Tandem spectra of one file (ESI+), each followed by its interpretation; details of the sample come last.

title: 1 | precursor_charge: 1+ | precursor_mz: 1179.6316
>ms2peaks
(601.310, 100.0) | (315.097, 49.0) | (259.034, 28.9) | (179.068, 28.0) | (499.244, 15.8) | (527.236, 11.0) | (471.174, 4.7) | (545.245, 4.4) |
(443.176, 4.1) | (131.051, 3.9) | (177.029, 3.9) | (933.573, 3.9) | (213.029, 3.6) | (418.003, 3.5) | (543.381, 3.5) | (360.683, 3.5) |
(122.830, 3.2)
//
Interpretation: Ion C56H102NaO20P2+, likely [2M+Na]+ of C28H51O10P; structure open. Another ion of the same compound would help confirm this. It comes off at 8.1 min.
Annotated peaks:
  m/z 315.097 C12H21NaO6P+
  m/z 259.034 C8H13NaO6P+
  m/z 179.068 C8H12NaO3+

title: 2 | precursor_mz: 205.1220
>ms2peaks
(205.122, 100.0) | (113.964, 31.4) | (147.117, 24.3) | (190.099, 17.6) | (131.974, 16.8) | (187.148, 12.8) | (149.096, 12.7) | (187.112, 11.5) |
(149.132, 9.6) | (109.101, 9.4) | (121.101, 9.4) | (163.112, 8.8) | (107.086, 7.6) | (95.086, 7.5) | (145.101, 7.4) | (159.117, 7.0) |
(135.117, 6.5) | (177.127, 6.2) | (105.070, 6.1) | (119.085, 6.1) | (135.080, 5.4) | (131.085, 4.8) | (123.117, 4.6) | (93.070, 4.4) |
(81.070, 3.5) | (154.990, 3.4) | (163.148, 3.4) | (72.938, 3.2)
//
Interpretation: Ion C13H17O2+, likely [M+H]+ of C13H16O2; structure open. This scan alone may not settle the call. It comes off at 8.1 min.
Chance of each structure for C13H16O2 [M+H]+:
  2,5,7,8-tetramethyl-2H-chromen-6-ol, Cc1c(C)c2c(c(C)c1O)C=CC(C)O2 (39%)
  2,2,3,5,6-pentamethyl-1-benzofuran-4-one, CC1=C(C)C(=O)C2=C(C)C(C)(C)OC2=C1 (3%)
  none of these (58%)
Annotated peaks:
  m/z 205.122 C13H17O2+ precursor
  m/z 190.099 C12H14O2+•
  m/z 187.112 C13H15O+
  m/z 177.127 C12H17O+
  m/z 163.112 C11H15O+
  m/z 159.117 C12H15+
  m/z 149.132 C11H17+
  m/z 149.096 C10H13O+
  m/z 135.117 C10H15+
  m/z 135.080 C9H11O+
  m/z 131.085 C10H11+
  m/z 123.117 C9H15+
  m/z 119.085 C9H11+
  m/z 109.101 C8H13+
  m/z 107.086 C8H11+
  m/z 105.070 C8H9+
  m/z 95.086 C7H11+
  m/z 93.070 C7H9+
  m/z 81.070 C6H9+

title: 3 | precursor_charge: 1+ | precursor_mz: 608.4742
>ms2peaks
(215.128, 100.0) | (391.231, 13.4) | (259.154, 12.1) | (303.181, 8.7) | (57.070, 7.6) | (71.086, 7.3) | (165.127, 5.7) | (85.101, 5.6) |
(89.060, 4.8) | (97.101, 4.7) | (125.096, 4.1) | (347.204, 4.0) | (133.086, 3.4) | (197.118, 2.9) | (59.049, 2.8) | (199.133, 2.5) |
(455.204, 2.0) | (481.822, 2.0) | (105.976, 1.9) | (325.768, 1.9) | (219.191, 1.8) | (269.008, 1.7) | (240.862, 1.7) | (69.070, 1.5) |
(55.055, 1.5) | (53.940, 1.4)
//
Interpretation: Best ion formula, uncertain: C32H66NO9+. It comes off at 8.2 min.
Annotated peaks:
  m/z 303.181 C15H27O6+
  m/z 259.154 C13H23O5+
  m/z 215.128 C11H19O4+
  m/z 165.127 C11H17O+
  m/z 125.096 C8H13O+
  m/z 97.101 C7H13+
  m/z 85.101 C6H13+
  m/z 71.086 C5H11+
  m/z 57.070 C4H9+

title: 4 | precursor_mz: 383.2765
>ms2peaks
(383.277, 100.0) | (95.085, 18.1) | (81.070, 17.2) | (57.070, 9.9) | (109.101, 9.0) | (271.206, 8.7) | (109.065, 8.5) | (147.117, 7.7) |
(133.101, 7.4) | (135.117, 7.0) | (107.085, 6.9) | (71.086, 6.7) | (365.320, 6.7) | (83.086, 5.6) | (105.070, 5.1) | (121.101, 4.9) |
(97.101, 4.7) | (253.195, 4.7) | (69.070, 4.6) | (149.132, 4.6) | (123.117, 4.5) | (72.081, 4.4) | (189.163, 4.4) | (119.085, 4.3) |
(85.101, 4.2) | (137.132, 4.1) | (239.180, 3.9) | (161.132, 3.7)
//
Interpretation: Best ion formula, uncertain: C20H40NaO5+. Another ion of the same compound would help confirm this. It comes off at 8.2 min.
Annotated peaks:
  m/z 383.277 C20H40NaO5+ precursor
  m/z 189.163 C14H21+
  m/z 161.132 C12H17+
  m/z 149.132 C11H17+
  m/z 137.132 C10H17+
  m/z 135.117 C10H15+
  m/z 123.117 C9H15+
  m/z 119.085 C9H11+
  m/z 109.101 C8H13+
  m/z 109.065 C7H9O+
  m/z 107.085 C8H11+
  m/z 105.070 C8H9+
  m/z 97.101 C7H13+
  m/z 95.085 C7H11+
  m/z 85.101 C6H13+
  m/z 83.086 C6H11+
  m/z 81.070 C6H9+
  m/z 71.086 C5H11+
  m/z 69.070 C5H9+
  m/z 57.070 C4H9+

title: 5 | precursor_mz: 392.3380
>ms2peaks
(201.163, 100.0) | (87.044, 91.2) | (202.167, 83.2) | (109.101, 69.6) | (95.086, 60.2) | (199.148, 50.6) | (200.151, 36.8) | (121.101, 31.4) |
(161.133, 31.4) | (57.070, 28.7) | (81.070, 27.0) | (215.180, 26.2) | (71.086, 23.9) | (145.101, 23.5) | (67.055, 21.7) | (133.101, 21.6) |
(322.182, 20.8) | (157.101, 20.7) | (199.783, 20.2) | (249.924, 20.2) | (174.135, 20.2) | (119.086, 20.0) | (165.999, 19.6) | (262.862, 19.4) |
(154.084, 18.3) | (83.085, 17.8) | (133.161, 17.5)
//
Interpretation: Low-mass fragments fit 174.135 C6H16N5O+, 157.101 C12H13+, 119.086 C9H11+, 109.101 C8H13+, 95.086 C7H11+, 87.044 C4H7O2+, 83.085 C6H11+, 81.070 C6H9+, 71.086 C5H11+, 67.055 C5H7+, 57.070 C4H9+. Formula: undetermined. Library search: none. It comes off at 8.2 min.

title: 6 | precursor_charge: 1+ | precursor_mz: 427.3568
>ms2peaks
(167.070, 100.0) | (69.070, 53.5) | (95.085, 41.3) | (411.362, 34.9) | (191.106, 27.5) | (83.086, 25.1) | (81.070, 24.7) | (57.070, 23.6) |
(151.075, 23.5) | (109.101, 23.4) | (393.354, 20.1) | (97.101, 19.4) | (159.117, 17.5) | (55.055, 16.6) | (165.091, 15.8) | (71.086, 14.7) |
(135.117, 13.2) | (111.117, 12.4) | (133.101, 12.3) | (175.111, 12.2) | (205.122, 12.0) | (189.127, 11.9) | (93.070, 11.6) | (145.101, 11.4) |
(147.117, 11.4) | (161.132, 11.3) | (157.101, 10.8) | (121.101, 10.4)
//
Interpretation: Ion formula C29H47O2+; adduct and structure open. This scan alone may not settle the call. It comes off at 8.2 min.
Annotated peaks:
  m/z 205.122 C13H17O2+
  m/z 191.106 C12H15O2+
  m/z 189.127 C13H17O+
  m/z 175.111 C12H15O+
  m/z 165.091 C10H13O2+
  m/z 161.132 C12H17+
  m/z 159.117 C12H15+
  m/z 157.101 C12H13+
  m/z 151.075 C9H11O2+
  m/z 135.117 C10H15+
  m/z 111.117 C8H15+
  m/z 109.101 C8H13+
  m/z 97.101 C7H13+
  m/z 95.085 C7H11+
  m/z 93.070 C7H9+
  m/z 83.086 C6H11+
  m/z 81.070 C6H9+
  m/z 71.086 C5H11+
  m/z 69.070 C5H9+
  m/z 57.070 C4H9+
  m/z 55.055 C4H7+

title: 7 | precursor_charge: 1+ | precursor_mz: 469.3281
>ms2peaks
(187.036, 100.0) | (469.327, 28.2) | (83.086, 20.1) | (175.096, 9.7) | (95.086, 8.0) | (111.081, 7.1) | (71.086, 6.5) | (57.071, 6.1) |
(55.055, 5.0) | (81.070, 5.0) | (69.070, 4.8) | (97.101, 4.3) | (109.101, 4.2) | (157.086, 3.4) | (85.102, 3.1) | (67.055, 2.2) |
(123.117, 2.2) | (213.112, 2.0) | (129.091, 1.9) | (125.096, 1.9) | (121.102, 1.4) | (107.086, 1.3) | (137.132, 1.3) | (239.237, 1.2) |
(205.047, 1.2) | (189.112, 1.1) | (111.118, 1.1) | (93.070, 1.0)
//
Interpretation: Best ion formula, uncertain: C28H46NaO4+. Another ion of the same compound would help confirm this. It comes off at 8.2 min.
Annotated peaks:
  m/z 469.327 C28H46NaO4+ precursor
  m/z 187.036 C9H8NaO3+
  m/z 175.096 C8H15O4+
  m/z 111.081 C7H11O+
  m/z 109.101 C8H13+
  m/z 97.101 C7H13+
  m/z 95.086 C7H11+
  m/z 83.086 C6H11+
  m/z 81.070 C6H9+
  m/z 71.086 C5H11+
  m/z 69.070 C5H9+
  m/z 55.055 C4H7+

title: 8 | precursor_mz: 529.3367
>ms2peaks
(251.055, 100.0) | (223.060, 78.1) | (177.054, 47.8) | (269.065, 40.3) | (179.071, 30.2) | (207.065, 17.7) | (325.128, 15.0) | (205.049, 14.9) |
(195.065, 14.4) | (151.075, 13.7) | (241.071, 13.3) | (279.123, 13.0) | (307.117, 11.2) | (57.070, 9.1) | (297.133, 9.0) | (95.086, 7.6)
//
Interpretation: Best ion formula, uncertain: C28H49O9+. Another ion of the same compound would help confirm this. It comes off at 8.3 min.
Annotated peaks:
  m/z 297.133 C15H21O6+
  m/z 279.123 C15H19O5+
  m/z 269.065 C12H13O7+
  m/z 251.055 C12H11O6+
  m/z 241.071 C11H13O6+
  m/z 223.060 C11H11O5+
  m/z 207.065 C11H11O4+
  m/z 205.049 C11H9O4+
  m/z 195.065 C10H11O4+
  m/z 179.071 C10H11O3+
  m/z 177.054 C10H9O3+
  m/z 151.075 C9H11O2+
  m/z 95.086 C7H11+
  m/z 57.070 C4H9+

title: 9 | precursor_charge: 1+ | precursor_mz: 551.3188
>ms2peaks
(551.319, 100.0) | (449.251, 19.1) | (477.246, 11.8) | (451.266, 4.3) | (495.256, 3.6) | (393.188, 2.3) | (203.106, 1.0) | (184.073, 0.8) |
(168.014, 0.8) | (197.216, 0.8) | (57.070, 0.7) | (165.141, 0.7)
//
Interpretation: Ion C28H48NaO9+, likely [M+Na]+ of C28H48O9; structure open. Another ion of the same compound would help confirm this. It comes off at 8.3 min.
Annotated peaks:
  m/z 551.319 C28H48NaO9+ precursor
  m/z 495.256 C24H40NaO9+
  m/z 477.246 C24H38NaO8+
  m/z 451.266 C23H40NaO7+
  m/z 449.251 C23H38NaO7+
  m/z 393.188 C19H30NaO7+
  m/z 203.106 C13H15O2+

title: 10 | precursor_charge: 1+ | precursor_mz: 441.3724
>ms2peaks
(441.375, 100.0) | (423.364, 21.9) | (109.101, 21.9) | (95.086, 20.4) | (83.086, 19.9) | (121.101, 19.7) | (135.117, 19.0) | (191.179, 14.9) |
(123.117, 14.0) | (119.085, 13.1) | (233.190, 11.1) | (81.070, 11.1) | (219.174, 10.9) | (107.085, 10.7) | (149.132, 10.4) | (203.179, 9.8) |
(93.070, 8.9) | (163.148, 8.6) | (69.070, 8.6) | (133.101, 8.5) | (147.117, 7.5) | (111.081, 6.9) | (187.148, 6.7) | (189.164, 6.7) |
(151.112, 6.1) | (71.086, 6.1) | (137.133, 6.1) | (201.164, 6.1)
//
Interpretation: Ion formula C30H49O2+; adduct and structure open. It comes off at 8.3 min.
Annotated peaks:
  m/z 441.375 C30H49O2+ precursor
  m/z 233.190 C16H25O+
  m/z 219.174 C15H23O+
  m/z 203.179 C15H23+
  m/z 201.164 C15H21+
  m/z 191.179 C14H23+
  m/z 189.164 C14H21+
  m/z 187.148 C14H19+
  m/z 163.148 C12H19+
  m/z 151.112 C10H15O+
  m/z 149.132 C11H17+
  m/z 137.133 C10H17+
  m/z 135.117 C10H15+
  m/z 123.117 C9H15+
  m/z 119.085 C9H11+
  m/z 111.081 C7H11O+
  m/z 109.101 C8H13+
  m/z 107.085 C8H11+
  m/z 95.086 C7H11+
  m/z 93.070 C7H9+
  m/z 83.086 C6H11+
  m/z 81.070 C6H9+
  m/z 71.086 C5H11+
  m/z 69.070 C5H9+

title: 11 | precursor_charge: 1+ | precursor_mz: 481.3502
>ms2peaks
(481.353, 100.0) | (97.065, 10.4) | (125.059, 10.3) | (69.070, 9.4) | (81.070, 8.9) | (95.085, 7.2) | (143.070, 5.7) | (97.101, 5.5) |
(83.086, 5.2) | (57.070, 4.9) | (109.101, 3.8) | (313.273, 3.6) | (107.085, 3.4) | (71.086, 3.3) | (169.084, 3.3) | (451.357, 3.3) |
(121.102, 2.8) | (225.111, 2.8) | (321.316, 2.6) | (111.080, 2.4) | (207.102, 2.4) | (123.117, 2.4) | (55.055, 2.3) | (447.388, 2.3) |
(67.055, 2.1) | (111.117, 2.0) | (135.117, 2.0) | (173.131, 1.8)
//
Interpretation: Low-mass fragments fit 143.070 C7H11O3+, 135.117 C10H15+, 125.059 C7H9O2+, 123.117 C9H15+, 111.117 C8H15+, 111.080 C7H11O+, 109.101 C8H13+, 107.085 C8H11+, 97.101 C7H13+, 97.065 C6H9O+, 95.085 C7H11+, 83.086 C6H11+, 81.070 C6H9+, 71.086 C5H11+, 69.070 C5H9+, 67.055 C5H7+, 57.070 C4H9+, 55.055 C4H7+. Formula: undetermined. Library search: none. It comes off at 8.3 min.

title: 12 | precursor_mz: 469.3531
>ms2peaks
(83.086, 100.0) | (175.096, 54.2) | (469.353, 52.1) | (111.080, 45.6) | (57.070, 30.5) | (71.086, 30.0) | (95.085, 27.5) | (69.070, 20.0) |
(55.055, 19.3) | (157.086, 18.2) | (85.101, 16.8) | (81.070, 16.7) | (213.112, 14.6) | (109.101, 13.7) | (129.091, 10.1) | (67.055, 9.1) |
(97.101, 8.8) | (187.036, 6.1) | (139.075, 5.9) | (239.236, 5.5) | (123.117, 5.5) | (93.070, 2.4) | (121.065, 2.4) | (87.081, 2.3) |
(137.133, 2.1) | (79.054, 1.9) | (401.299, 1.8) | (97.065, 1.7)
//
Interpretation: Best ion formula, uncertain: C27H49O6+. It comes off at 8.3 min.
Annotated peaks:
  m/z 469.353 C27H49O6+ precursor
  m/z 239.236 C16H31O+
  m/z 213.112 C11H17O4+
  m/z 175.096 C8H15O4+
  m/z 157.086 C8H13O3+
  m/z 139.075 C8H11O2+
  m/z 129.091 C7H13O2+
  m/z 123.117 C9H15+
  m/z 111.080 C7H11O+
  m/z 109.101 C8H13+
  m/z 97.101 C7H13+
  m/z 95.085 C7H11+
  m/z 85.101 C6H13+
  m/z 83.086 C6H11+
  m/z 81.070 C6H9+
  m/z 71.086 C5H11+
  m/z 69.070 C5H9+
  m/z 67.055 C5H7+
  m/z 57.070 C4H9+
  m/z 55.055 C4H7+

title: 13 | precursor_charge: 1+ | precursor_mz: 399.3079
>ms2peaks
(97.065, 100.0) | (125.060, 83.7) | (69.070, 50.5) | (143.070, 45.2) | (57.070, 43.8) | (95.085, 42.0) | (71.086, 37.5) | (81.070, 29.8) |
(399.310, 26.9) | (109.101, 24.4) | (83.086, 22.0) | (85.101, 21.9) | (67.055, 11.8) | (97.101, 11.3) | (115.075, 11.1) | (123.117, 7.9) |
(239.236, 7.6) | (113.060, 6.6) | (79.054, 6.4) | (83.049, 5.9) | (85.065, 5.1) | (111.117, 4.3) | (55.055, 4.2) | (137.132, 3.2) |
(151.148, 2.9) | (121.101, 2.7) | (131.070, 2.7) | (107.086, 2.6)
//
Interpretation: Best ion formula, uncertain: C23H43O5+. It comes off at 8.4 min.
Annotated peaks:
  m/z 399.310 C23H43O5+ precursor
  m/z 143.070 C7H11O3+
  m/z 125.060 C7H9O2+
  m/z 123.117 C9H15+
  m/z 115.075 C6H11O2+
  m/z 113.060 C6H9O2+
  m/z 111.117 C8H15+
  m/z 109.101 C8H13+
  m/z 97.101 C7H13+
  m/z 97.065 C6H9O+
  m/z 95.085 C7H11+
  m/z 85.101 C6H13+
  m/z 85.065 C5H9O+
  m/z 83.086 C6H11+
  m/z 83.049 C5H7O+
  m/z 81.070 C6H9+
  m/z 79.054 C6H7+
  m/z 71.086 C5H11+
  m/z 69.070 C5H9+
  m/z 67.055 C5H7+
  m/z 57.070 C4H9+
  m/z 55.055 C4H7+

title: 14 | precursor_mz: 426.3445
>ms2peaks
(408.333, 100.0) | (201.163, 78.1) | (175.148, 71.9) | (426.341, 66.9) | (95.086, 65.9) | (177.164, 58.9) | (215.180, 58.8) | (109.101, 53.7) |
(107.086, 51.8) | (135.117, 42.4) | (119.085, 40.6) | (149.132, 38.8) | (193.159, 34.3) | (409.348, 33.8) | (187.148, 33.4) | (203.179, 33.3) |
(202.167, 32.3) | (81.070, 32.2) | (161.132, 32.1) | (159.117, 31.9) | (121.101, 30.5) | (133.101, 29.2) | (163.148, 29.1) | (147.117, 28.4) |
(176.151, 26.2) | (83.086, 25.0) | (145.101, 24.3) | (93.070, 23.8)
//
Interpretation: Ion formula C29H45O2+; adduct and structure open. The selected precursor is its M+1 isotope peak. It comes off at 8.4 min.

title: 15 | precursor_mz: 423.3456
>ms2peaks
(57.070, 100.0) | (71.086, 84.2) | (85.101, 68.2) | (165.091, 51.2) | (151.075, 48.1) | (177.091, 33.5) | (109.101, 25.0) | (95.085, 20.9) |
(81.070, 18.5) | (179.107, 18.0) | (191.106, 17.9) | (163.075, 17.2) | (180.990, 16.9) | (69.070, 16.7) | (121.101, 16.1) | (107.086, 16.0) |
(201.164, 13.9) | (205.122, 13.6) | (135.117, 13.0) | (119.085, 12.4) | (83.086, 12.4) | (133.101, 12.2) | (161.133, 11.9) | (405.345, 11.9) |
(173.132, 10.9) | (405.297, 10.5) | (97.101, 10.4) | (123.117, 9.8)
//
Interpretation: Ion C26H47O4+, likely [M+H]+ of C26H46O4; structure open. It comes off at 8.4 min.
Annotated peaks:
  m/z 205.122 C13H17O2+
  m/z 201.164 C15H21+
  m/z 191.106 C12H15O2+
  m/z 179.107 C11H15O2+
  m/z 177.091 C11H13O2+
  m/z 173.132 C13H17+
  m/z 165.091 C10H13O2+
  m/z 163.075 C10H11O2+
  m/z 161.133 C12H17+
  m/z 151.075 C9H11O2+
  m/z 135.117 C10H15+
  m/z 123.117 C9H15+
  m/z 119.085 C9H11+
  m/z 109.101 C8H13+
  m/z 107.086 C8H11+
  m/z 97.101 C7H13+
  m/z 95.085 C7H11+
  m/z 85.101 C6H13+
  m/z 83.086 C6H11+
  m/z 81.070 C6H9+
  m/z 71.086 C5H11+
  m/z 69.070 C5H9+
  m/z 57.070 C4H9+

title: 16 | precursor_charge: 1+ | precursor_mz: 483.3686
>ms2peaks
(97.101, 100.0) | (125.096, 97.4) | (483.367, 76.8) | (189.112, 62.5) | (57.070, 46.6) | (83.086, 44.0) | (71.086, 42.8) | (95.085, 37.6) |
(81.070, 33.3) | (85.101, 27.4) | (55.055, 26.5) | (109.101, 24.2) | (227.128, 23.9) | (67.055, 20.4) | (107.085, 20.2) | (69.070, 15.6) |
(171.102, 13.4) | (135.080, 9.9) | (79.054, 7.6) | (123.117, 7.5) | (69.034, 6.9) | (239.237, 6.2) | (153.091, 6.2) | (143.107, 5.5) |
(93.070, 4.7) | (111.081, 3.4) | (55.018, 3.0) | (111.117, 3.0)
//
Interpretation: Candidate ion formulas, none certain: C28H51O6+ (score 0.85, explains 100%). Top candidate: [M+H]+ of C28H50O6. If C28H51O6+: fragments: 239.237 C16H31O+, 227.128 C12H19O4+, 189.112 C9H17O4+, 171.102 C9H15O3+, 153.091 C9H13O2+, 143.107 C8H15O2+, 135.080 C9H11O+, 125.096 C8H13O+, 123.117 C9H15+, 109.101 C8H13+, 107.085 C8H11+, 97.101 C7H13+, 95.085 C7H11+, 93.070 C7H9+, 85.101 C6H13+, 83.086 C6H11+, 81.070 C6H9+, 79.054 C6H7+, 71.086 C5H11+, 69.070 C5H9+, 69.034 C4H5O+, 67.055 C5H7+, 57.070 C4H9+, 55.055 C4H7+. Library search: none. It comes off at 8.4 min.

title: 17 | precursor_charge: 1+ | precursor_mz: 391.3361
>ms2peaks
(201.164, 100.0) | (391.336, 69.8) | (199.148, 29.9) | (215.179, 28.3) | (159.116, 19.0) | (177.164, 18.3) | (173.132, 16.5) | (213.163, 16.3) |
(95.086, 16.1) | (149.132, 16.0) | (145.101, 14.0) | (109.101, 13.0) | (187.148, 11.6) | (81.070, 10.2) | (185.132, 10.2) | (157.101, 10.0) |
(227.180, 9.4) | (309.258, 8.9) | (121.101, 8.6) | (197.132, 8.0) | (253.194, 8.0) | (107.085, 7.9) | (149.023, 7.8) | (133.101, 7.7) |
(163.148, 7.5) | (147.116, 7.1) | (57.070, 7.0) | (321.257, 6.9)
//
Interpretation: Best ion formula, uncertain: C29H43+. Another ion of the same compound would help confirm this. It comes off at 8.4 min.
Annotated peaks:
  m/z 391.336 C29H43+ precursor
  m/z 321.257 C24H33+
  m/z 309.258 C23H33+
  m/z 227.180 C17H23+
  m/z 215.179 C16H23+
  m/z 213.163 C16H21+
  m/z 201.164 C15H21+
  m/z 199.148 C15H19+
  m/z 197.132 C15H17+
  m/z 187.148 C14H19+
  m/z 185.132 C14H17+
  m/z 177.164 C13H21+
  m/z 173.132 C13H17+
  m/z 163.148 C12H19+
  m/z 159.116 C12H15+
  m/z 157.101 C12H13+
  m/z 149.132 C11H17+
  m/z 109.101 C8H13+
  m/z 107.085 C8H11+
  m/z 95.086 C7H11+
  m/z 81.070 C6H9+
  m/z 57.070 C4H9+

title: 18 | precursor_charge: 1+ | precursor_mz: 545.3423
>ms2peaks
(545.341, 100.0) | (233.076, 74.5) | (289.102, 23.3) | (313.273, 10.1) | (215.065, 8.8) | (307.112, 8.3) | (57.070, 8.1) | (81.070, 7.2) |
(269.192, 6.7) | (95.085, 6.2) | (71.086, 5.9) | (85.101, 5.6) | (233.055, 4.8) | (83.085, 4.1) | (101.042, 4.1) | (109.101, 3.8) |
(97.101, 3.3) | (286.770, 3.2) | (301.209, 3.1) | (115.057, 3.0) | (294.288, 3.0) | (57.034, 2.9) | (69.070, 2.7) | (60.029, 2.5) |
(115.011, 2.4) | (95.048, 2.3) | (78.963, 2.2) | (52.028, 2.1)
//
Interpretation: Low-mass fragments fit 109.101 C8H13+, 95.085 C7H11+, 85.101 C6H13+, 83.085 C6H11+, 81.070 C6H9+, 71.086 C5H11+, 57.070 C4H9+. Formula: undetermined. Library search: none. It comes off at 8.5 min.

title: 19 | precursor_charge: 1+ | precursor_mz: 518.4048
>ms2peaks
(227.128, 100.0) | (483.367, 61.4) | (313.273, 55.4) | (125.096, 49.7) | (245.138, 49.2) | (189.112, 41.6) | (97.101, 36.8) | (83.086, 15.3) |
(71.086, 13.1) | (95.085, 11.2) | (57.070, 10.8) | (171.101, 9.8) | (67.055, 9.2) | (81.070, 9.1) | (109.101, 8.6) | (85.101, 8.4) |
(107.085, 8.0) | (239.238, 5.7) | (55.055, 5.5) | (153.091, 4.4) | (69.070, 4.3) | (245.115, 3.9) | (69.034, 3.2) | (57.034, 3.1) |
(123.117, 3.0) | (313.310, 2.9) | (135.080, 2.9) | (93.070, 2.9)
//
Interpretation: Best ion formula, uncertain: C28H56NO7+. It comes off at 8.5 min.
Annotated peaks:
  m/z 483.367 C28H51O6+
  m/z 313.273 C19H37O3+
  m/z 245.138 C12H21O5+
  m/z 239.238 C16H31O+
  m/z 227.128 C12H19O4+
  m/z 189.112 C9H17O4+
  m/z 171.101 C9H15O3+
  m/z 153.091 C9H13O2+
  m/z 125.096 C8H13O+
  m/z 109.101 C8H13+
  m/z 107.085 C8H11+
  m/z 97.101 C7H13+
  m/z 95.085 C7H11+
  m/z 85.101 C6H13+
  m/z 83.086 C6H11+
  m/z 81.070 C6H9+
  m/z 71.086 C5H11+
  m/z 69.070 C5H9+
  m/z 67.055 C5H7+
  m/z 57.070 C4H9+
  m/z 55.055 C4H7+

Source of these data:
Source given for the study: environmental samples
MS platform: Q Exactive
Method: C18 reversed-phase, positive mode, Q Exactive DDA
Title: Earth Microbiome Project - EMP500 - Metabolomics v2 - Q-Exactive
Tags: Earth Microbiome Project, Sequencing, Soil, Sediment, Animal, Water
